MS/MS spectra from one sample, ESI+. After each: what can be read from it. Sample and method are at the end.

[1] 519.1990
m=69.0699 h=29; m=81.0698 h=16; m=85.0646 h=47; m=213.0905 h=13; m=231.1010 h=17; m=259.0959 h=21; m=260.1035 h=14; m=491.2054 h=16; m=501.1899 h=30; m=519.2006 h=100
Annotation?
Probably not a sample metabolite as such: calcium adduct ion, CaC16H39N4O10S+. (p = 0.62). It comes off at 6.4 min.

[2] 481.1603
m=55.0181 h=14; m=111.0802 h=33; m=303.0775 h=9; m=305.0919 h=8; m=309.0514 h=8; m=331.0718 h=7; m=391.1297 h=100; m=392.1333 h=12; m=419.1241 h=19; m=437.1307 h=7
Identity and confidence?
Probably not a sample metabolite as such: iron adduct ion, FeC18H35NO10+. (p = 0.51). It comes off at 6.4 min.

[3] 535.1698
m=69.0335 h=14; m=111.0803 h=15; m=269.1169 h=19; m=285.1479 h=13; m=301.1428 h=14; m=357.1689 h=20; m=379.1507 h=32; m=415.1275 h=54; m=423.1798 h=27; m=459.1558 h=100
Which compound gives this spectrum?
Small ions: 111.0803 C7H11O+, 69.0335 C4H5O+. Tentative formulas, best first: C28H27N2O9+, score 0.16. It comes off at 6.5 min.

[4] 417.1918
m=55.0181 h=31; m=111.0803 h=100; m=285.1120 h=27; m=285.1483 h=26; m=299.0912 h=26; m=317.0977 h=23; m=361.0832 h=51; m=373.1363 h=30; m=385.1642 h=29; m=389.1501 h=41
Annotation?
Ion formula probably C23H29O7+. A better scan would help confirm this. (p = 0.71). It comes off at 6.4 min.
Fragment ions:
  55.0181 = C3H3O+
  111.0803 = C7H11O+
  285.1120 = C17H17O4+
  285.1483 = C18H21O3+
  299.0912 = C17H15O5+
  385.1642 = C22H25O6+ (CH4O lost)

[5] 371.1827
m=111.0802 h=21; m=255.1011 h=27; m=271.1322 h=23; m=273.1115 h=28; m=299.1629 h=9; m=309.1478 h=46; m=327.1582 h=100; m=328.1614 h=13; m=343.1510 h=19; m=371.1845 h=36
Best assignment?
C22H27O5+; most likely C22H26O5 as [M+H]+. No structure assigned. (p = 0.77). It comes off at 6.5 min.
Fragment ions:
  111.0802 = C7H11O+
  255.1011 = C16H15O3+
  271.1322 = C17H19O3+
  273.1115 = C16H17O4+ (C6H10O lost)
  299.1629 = C19H23O3+ (C3H4O2 lost)
  309.1478 = C20H21O3+ (C2H6O2 lost)
  327.1582 = C20H23O4+ (C2H4O lost)
  371.1845 = precursor
Ranked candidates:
  Calanolide A, CCCc1cc(=O)oc2c3c(c4c(c12)OC(C)(C)C=C4)OC(C)C(C)C3O as [M+H]+, p=0.15
  CCCc1cc(=O)oc2c1C1=C(C=CC(C)O1)C1=C(C2)C(O)C(C)C(C)O1 as [M+H]+, p=0.05
  CCCC1=CC(O)Oc2c(C(=O)C(C)C(C)O)c(O)c3c(c21)OC(C)(C)C=C3 as [M+H-H2O]+, p=0.04
  none of these, p=0.76

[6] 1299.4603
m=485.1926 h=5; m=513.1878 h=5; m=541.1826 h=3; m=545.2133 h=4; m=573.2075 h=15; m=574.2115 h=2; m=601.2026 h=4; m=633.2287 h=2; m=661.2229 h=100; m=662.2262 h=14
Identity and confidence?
Ion formula probably C68H76NaO24+. Another ion of the same compound would help confirm this. Some main peaks are unassigned, so the spectrum may be mixed. It comes off at 6.4 min.

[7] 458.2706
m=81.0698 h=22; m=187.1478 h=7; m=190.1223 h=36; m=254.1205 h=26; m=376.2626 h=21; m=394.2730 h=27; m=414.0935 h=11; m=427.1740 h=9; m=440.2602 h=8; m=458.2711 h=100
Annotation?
Ion formula probably C27H40NO3S+. (p = 0.65). It comes off at 6.4 min.
Fragment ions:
  81.0698 = C6H9+
  187.1478 = C14H19+
  190.1223 = C12H16NO+
  254.1205 = C13H20NO2S+
  376.2626 = C26H34NO+ (CH6O2S lost)
  394.2730 = C26H36NO2+ (CH4OS lost)
  440.2602 = C27H38NO2S+ (H2O lost)
  458.2711 = precursor

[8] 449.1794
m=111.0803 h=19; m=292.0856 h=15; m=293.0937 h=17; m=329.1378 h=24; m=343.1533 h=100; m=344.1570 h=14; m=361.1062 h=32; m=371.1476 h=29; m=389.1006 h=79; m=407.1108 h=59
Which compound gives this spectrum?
C23H29O9+; most likely C23H28O9 as [M+H]+. No structure assigned. (p = 0.84). It comes off at 6.5 min.
Fragment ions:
  111.0803 = C7H11O+
  329.1378 = C19H21O5+
  343.1533 = C20H23O5+
  361.1062 = C22H17O5+ (CH12O4 lost)
  371.1476 = C21H23O6+ (C2H6O3 lost)

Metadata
Sample origin: Alternaria
Mass spectrometer: Q Exactive
Preparation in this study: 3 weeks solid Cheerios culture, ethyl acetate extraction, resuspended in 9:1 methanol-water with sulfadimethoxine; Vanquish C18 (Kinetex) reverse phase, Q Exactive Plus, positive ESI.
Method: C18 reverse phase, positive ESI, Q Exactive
Time: 3 weeks
Material: fungal culture extract
Extract: ethyl acetate
Study: Chemical and Genetic Fungal Diversity
